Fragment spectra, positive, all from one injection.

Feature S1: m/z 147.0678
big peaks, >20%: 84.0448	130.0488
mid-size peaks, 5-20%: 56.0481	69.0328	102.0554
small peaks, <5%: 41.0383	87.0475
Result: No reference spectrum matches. No formula scored well. Low-mass fragments fit 84.0448 C4H6NO+, 56.0481 C3H6N+. It comes off at 3.8 min.

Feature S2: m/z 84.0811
big peaks, >20%: 42.0345 [C2H4N+ (C3H6 lost)]	43.0541 [C3H7+ (C2H3N lost)]
mid-size peaks, 5-20%: 41.0390 [C3H5+ (C2H5N lost)]
Result: C5H10N+; most likely C5H9N as [M+H]+. No structure assigned. Likely class: Organonitrogen compounds. (p = 0.88). It comes off at 5.2 min.
Ranked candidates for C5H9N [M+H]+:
- Isovaleronitrile, CC(C)CC#N (21%)
- not listed (79%)

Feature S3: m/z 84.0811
big peaks, >20%: 42.0343 [C2H4N+ (C3H6 lost)]	43.0534 [C3H7+ (C2H3N lost)]
mid-size peaks, 5-20%: 41.0391 [C3H5+ (C2H5N lost)]
Result: C5H10N+; most likely C5H9N as [M+H]+. No structure assigned. Likely class: Organonitrogen compounds. (p = 0.88). It comes off at 4.8 min.
Ranked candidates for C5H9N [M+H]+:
- Isovaleronitrile, CC(C)CC#N (21%)
- not listed (79%)

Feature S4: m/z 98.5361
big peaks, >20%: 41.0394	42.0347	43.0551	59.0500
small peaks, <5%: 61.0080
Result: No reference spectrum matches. No formula scored well. It comes off at 11.7 min.

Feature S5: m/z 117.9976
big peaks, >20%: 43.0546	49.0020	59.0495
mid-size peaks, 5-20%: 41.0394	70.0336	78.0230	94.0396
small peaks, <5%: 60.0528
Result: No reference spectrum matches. No formula scored well. It comes off at 3.1 min.

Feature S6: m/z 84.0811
big peaks, >20%: 42.0347 [C2H4N+ (C3H6 lost)]
mid-size peaks, 5-20%: 41.0410	43.0522
Result: C5H10N+; most likely C5H9N as [M+H]+. No structure assigned. Likely class: Organonitrogen compounds. (p = 0.88). It comes off at 2.1 min.
Ranked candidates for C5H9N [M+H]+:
- Isovaleronitrile, CC(C)CC#N (16%)
- not listed (84%)

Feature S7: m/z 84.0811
big peaks, >20%: 42.0345 [C2H4N+ (C3H6 lost)]	43.0511
mid-size peaks, 5-20%: 41.0392 [C3H5+ (C2H5N lost)]
Result: C5H10N+; most likely C5H9N as [M+H]+. No structure assigned. Likely class: Organonitrogen compounds. (p = 0.88). It comes off at 2.9 min.
Ranked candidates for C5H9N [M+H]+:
- Isovaleronitrile, CC(C)CC#N (16%)
- not listed (84%)

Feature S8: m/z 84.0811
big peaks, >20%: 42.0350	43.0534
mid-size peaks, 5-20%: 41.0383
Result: Ion formula probably C5H10N+. This ion alone may not settle the call. It comes off at 9.2 min.

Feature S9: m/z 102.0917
big peaks, >20%: 42.0347 [C2H4N+ (C3H8O lost)]	43.0550 [C3H7+ (C2H5NO lost)]
mid-size peaks, 5-20%: 41.0398
Result: Ion formula probably C5H12NO+. (p = 0.87). It comes off at 9.1 min.

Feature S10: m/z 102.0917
big peaks, >20%: 42.0346 [C2H4N+ (C3H8O lost)]	43.0547 [C3H7+ (C2H5NO lost)]
mid-size peaks, 5-20%: 41.0389 [C3H5+ (C2H7NO lost)]
small peaks, <5%: 61.0075
Result: Ion formula probably C5H12NO+. (p = 0.87). It comes off at 11.9 min.

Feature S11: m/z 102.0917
big peaks, >20%: 41.0390 [C3H5+ (C2H7NO lost)]	42.0349	43.0550 [C3H7+ (C2H5NO lost)]
mid-size peaks, 5-20%: 61.0081
small peaks, <5%: 44.0577
Result: Ion formula probably C5H12NO+. This ion alone may not settle the call. (p = 0.88). It comes off at 2.8 min.

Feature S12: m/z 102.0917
big peaks, >20%: 42.0346 [C2H4N+ (C3H8O lost)]	43.0549 [C3H7+ (C2H5NO lost)]
mid-size peaks, 5-20%: 41.0392 [C3H5+ (C2H7NO lost)]
small peaks, <5%: 44.0580	61.0086
Result: Ion formula probably C5H12NO+. (p = 0.87). It comes off at 1.8 min.

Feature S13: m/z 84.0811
big peaks, >20%: 42.0347 [C2H4N+ (C3H6 lost)]	43.0516
mid-size peaks, 5-20%: 41.0392 [C3H5+ (C2H5N lost)]
Result: C5H10N+; most likely C5H9N as [M+H]+. No structure assigned. Likely class: Organonitrogen compounds. (p = 0.88). It comes off at 11.5 min.
Ranked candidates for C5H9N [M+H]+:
- Isovaleronitrile, CC(C)CC#N (21%)
- not listed (79%)

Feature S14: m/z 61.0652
big peaks, >20%: 40.4945	41.0391	43.0537 [C3H7+ (H2O lost)]
mid-size peaks, 5-20%: 43.0161	43.0977
Result: Ion formula probably C3H9O+. This scan alone may not settle the call. (p = 0.80). It comes off at 0.4 min.
Ranked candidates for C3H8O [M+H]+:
- propan-2-ol, CC(C)O (21%)
- Methoxyethane, CCOC (6%)
- not listed (73%)

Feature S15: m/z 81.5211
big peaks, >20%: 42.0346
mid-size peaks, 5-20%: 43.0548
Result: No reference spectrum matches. No formula scored well. It comes off at 2.9 min.

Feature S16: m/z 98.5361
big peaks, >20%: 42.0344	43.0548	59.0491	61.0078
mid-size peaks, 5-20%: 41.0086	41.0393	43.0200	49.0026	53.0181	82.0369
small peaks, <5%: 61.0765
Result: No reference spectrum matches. No formula scored well. It comes off at 3.1 min.

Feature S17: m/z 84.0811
big peaks, >20%: 42.0343 [C2H4N+ (C3H6 lost)]	43.0542 [C3H7+ (C2H3N lost)]
mid-size peaks, 5-20%: 41.0398	84.0805 [precursor]
Result: C5H10N+; most likely C5H9N as [M+H]+. No structure assigned. Likely class: Organonitrogen compounds. (p = 0.88). It comes off at 10.6 min.
Ranked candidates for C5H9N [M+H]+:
- Isovaleronitrile, CC(C)CC#N (21%)
- not listed (79%)

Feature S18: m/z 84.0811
big peaks, >20%: 42.0346 [C2H4N+ (C3H6 lost)]	43.0544 [C3H7+ (C2H3N lost)]
mid-size peaks, 5-20%: 41.0393 [C3H5+ (C2H5N lost)]
Result: C5H10N+; most likely C5H9N as [M+H]+. No structure assigned. Likely class: Organonitrogen compounds. (p = 0.88). It comes off at 1.5 min.
Ranked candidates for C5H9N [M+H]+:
- Isovaleronitrile, CC(C)CC#N (16%)
- not listed (84%)

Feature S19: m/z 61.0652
big peaks, >20%: 43.0539 [C3H7+ (H2O lost)]
mid-size peaks, 5-20%: 40.4957	40.9941	41.0402	43.0957	44.0624
Result: Ion formula probably C3H9O+. This scan alone may not settle the call. (p = 0.72). It comes off at 9.2 min.
Ranked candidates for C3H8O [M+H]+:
- Methoxyethane, CCOC (9%)
- propan-2-ol, CC(C)O (5%)
- not listed (86%)

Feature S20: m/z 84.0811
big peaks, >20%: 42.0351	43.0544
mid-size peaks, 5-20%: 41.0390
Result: Ion formula probably C5H10N+. This ion alone may not settle the call. It comes off at 0.9 min.

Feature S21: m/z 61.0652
big peaks, >20%: 41.0389	43.0543 [C3H7+ (H2O lost)]
mid-size peaks, 5-20%: 43.1005
Result: Ion formula probably C3H9O+. This scan alone may not settle the call. (p = 0.80). It comes off at 2.2 min.
Ranked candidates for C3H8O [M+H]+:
- propan-2-ol, CC(C)O (20%)
- Methoxyethane, CCOC (3%)
- not listed (77%)

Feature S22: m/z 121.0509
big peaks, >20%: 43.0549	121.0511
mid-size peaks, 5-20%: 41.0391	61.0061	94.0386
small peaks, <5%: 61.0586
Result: Ion formula C5H5N4+; adduct and structure open. It comes off at 12.5 min.

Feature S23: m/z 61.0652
big peaks, >20%: 43.0540 [C3H7+ (H2O lost)]	44.0588
mid-size peaks, 5-20%: 40.4926	40.8335	44.0120
Result: Ion formula probably C3H9O+. This scan alone may not settle the call. (p = 0.80). It comes off at 11.5 min.
Ranked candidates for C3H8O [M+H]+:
- Methoxyethane, CCOC (21%)
- propan-2-ol, CC(C)O (6%)
- 1-propanol, CCCO (3%)
- not listed (70%)

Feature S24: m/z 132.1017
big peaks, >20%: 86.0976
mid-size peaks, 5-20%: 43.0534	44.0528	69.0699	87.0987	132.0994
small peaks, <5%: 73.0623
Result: Ion formula probably C6H14NO2+. The call may need more than this one scan. It comes off at 6.6 min.

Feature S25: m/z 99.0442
big peaks, >20%: 42.0346	43.0551 [C3H7+ (C2O2 lost)]	59.0497
mid-size peaks, 5-20%: 41.0393 [C3H5+ (C2H2O2 lost)]
Result: Ion formula probably C5H7O2+. This ion alone may not settle the call. (p = 0.81). It comes off at 3.9 min.

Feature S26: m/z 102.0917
big peaks, >20%: 41.0394 [C3H5+ (C2H7NO lost)]	42.0347 [C2H4N+ (C3H8O lost)]	43.0551 [C3H7+ (C2H5NO lost)]
mid-size peaks, 5-20%: 44.0589
small peaks, <5%: 61.0087
Result: Ion formula probably C5H12NO+. (p = 0.87). It comes off at 8.2 min.

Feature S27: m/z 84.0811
big peaks, >20%: 42.0344 [C2H4N+ (C3H6 lost)]	43.0542 [C3H7+ (C2H3N lost)]
mid-size peaks, 5-20%: 41.0389 [C3H5+ (C2H5N lost)]
small peaks, <5%: 84.0827
Result: C5H10N+; most likely C5H9N as [M+H]+. No structure assigned. Likely class: Organonitrogen compounds. (p = 0.88). It comes off at 10.0 min.
Ranked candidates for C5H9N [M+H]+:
- Isovaleronitrile, CC(C)CC#N (21%)
- not listed (79%)

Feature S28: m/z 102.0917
big peaks, >20%: 41.0390 [C3H5+ (C2H7NO lost)]	42.0346 [C2H4N+ (C3H8O lost)]	43.0550 [C3H7+ (C2H5NO lost)]
small peaks, <5%: 61.0078
Result: Ion formula probably C5H12NO+. (p = 0.87). It comes off at 6.6 min.

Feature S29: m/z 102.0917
big peaks, >20%: 42.0347 [C2H4N+ (C3H8O lost)]	43.0550 [C3H7+ (C2H5NO lost)]
mid-size peaks, 5-20%: 41.0392 [C3H5+ (C2H7NO lost)]
small peaks, <5%: 44.0582
Result: Ion formula probably C5H12NO+. (p = 0.87). It comes off at 12.7 min.

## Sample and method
Species: Fraxinus excelsior
Mass spectrometer: 6520 Q-TOF LC/MS (Agilent)
Extract: 80% methanol
Material: leaf
Genotype: tree genotype G
Health: high susceptibility to ash dieback
Project: MetaboLights MTBLS372 - GNPS Metabolomic profiling of Fraxinus excelsior genotypes tolerant or susceptible to ash dieback disease reveals changes in iridoid glycosides
